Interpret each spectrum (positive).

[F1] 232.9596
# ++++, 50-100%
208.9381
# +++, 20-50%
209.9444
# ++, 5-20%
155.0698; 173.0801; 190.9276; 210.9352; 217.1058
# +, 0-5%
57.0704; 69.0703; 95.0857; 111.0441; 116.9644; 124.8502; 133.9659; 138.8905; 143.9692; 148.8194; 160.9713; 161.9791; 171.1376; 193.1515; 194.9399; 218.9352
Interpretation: Reads as inorganic or metal-containing ion. Retention 9.0 min.

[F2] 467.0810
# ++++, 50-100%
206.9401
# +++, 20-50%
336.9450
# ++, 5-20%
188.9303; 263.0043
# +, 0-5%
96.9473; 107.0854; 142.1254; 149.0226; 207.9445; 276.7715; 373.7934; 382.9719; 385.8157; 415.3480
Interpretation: Reads as inorganic or metal-containing ion. Retention 9.0 min.

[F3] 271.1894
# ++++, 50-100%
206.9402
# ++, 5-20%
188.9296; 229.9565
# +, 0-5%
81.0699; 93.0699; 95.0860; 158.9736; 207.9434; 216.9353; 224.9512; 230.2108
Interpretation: Ion formula probably C15H27O4+. Much of the strong signal is not assigned to this ion. Retention 9.0 min.

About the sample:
Listed for the study as a whole: Bacteria, Fungi
MS platform: Q Exactive Plus
Material: building material coupon swab
Setting: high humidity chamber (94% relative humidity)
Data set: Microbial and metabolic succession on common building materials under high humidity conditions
